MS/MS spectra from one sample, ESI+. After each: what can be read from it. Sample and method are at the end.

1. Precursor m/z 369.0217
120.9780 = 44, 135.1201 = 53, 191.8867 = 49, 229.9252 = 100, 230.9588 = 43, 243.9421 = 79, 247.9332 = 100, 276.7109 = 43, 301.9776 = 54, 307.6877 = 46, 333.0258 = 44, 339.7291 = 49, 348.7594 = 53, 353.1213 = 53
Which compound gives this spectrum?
Likely inorganic or metal-containing ion. RT 2.6 min.

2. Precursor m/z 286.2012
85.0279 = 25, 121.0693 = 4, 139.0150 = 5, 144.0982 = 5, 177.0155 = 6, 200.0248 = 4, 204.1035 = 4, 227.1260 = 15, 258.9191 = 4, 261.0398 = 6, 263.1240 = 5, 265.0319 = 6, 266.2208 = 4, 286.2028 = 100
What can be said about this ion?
Precursor loses C3H9N to 227.1260. Fragments with one fitting formula: 85.0279 C4H5O2+. RT 3.1 min.

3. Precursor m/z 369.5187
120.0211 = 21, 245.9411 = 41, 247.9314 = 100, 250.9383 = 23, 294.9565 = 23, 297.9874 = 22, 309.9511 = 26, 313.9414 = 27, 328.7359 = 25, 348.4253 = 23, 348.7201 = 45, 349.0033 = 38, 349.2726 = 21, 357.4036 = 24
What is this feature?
Likely inorganic or metal-containing ion. RT 3.1 min.

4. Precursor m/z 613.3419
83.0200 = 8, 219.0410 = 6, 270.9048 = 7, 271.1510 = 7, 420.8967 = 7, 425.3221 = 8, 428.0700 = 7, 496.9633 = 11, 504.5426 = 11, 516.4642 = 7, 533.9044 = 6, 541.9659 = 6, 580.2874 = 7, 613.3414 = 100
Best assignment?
Best ion formula, uncertain: C26H54NaO14+. Another ion of the same compound would help confirm this. RT 2.8 min.

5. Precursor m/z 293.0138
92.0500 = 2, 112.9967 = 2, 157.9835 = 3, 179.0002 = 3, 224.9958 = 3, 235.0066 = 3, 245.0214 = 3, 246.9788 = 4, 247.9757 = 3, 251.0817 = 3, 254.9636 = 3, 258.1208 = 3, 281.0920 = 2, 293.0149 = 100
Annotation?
Best ion formula, uncertain: C9H10N4NaO2S2+. A better scan would help confirm this. RT 2.2 min.

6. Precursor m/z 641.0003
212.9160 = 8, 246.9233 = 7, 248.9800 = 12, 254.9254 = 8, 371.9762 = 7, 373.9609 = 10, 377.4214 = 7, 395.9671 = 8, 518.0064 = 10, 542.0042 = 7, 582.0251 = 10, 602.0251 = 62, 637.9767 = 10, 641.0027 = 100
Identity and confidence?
Likely inorganic or metal-containing ion. RT 2.4 min.

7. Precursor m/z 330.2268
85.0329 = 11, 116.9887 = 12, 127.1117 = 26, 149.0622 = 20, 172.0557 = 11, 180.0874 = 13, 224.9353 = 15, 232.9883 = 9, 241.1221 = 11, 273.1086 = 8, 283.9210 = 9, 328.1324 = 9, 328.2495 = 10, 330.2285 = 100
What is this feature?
Best ion formula, uncertain: C17H32NO5+. A better scan would help confirm this. RT 3.3 min.

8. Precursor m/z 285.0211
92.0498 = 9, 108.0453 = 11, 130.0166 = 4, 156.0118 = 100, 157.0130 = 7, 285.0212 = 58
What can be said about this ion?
[M+H]+ of C10H9ClN4O2S, probably Sulfachloropyridazine, Nc1ccc(S(=O)(=O)Nc2ccc(Cl)nn2)cc1. Likely class: Benzene and substituted derivatives. RT 2.5 min.
Peak formulas, by exact mass: 285.0212: C10H10ClN4O2S+ precursor | 156.0118: C6H6NO2S+ (*S(=O)(=O)c1ccc(N)cc1) | 92.0498: C6H6N+ (*c1ccc(N)cc1)
Possible structures for C10H9ClN4O2S [M+H]+ (probability): Sulfachloropyridazine, Nc1ccc(S(=O)(=O)Nc2ccc(Cl)nn2)cc1 88% | Sulfaclozine, Nc1ccc(S(=O)(=O)Nc2cncc(Cl)n2)cc1 4% | none of these 8%

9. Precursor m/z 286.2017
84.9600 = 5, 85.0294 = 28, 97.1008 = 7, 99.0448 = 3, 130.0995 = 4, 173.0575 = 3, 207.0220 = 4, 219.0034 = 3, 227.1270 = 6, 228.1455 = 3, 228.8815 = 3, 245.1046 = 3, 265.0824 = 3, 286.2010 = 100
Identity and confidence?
Best ion formula, uncertain: C15H28NO4+. RT 3.1 min.

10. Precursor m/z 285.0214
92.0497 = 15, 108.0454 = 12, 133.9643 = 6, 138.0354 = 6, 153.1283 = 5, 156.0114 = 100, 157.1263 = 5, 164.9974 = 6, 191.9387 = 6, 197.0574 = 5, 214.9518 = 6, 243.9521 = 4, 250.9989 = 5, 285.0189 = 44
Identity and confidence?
Tentatively Sulfachloropyridazine, Nc1ccc(S(=O)(=O)Nc2ccc(Cl)nn2)cc1 (C10H9ClN4O2S, [M+H]+). Likely class: Benzene and substituted derivatives. A better scan would help confirm this. RT 2.5 min.
Peak formulas, by exact mass: 285.0189: C10H10ClN4O2S+ precursor | 156.0114: C6H6NO2S+ loss of C4H4ClN3 | 92.0497: C6H6N+ loss of C4H4ClN3O2S
Possible structures for C10H9ClN4O2S [M+H]+ (probability): Sulfachloropyridazine, Nc1ccc(S(=O)(=O)Nc2ccc(Cl)nn2)cc1 52% | Sulfaclozine, Nc1ccc(S(=O)(=O)Nc2cncc(Cl)n2)cc1 30% | sulfachlorpyrazine, Nc1ccc(S(=O)(=O)Nc2cnc(Cl)cn2)cc1 3% | none of these 15%

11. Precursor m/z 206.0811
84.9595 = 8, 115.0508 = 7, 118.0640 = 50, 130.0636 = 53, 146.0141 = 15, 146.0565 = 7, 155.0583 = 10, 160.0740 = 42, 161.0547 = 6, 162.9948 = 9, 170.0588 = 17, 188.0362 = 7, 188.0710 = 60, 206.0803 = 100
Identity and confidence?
The ion is C11H12NO3+. A better scan would help confirm this. RT 2.6 min.

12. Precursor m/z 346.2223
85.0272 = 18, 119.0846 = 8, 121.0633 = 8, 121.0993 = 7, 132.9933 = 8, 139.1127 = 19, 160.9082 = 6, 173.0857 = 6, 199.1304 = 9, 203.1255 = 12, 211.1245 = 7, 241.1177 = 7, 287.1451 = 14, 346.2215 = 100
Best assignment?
Best ion formula, uncertain: C17H32NO6+. A better scan would help confirm this. RT 2.9 min.

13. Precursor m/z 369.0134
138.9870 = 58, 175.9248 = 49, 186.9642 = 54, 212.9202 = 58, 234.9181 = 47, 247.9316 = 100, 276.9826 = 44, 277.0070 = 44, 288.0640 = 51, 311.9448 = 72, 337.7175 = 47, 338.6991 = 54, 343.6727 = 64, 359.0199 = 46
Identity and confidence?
Likely inorganic or metal-containing ion. RT 3.6 min.

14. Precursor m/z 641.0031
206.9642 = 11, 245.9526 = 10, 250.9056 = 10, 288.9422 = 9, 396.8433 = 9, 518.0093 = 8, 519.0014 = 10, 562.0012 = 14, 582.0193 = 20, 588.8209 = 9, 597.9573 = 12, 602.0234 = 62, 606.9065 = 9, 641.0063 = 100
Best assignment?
Likely inorganic or metal-containing ion. RT 2.9 min.

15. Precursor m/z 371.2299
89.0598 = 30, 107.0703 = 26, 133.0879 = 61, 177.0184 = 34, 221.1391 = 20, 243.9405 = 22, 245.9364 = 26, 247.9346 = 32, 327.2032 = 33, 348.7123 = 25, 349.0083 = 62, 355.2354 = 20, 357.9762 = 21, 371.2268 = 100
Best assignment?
Best ion formula, uncertain: C16H35O9+. A better scan would help confirm this. Some main peaks are unassigned, so the spectrum may be mixed. RT 2.3 min.

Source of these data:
Source: Homo sapiens
Mass spectrometer: impact
Sample: extract: ethanol-water (9:1); method: C18 reverse phase, ESI positive, Maxis Impact HD; material: feces; time: day 0; clinical group: healthy
Title: Malawi Legume Study
Keywords: Stool, metabolomics
Repository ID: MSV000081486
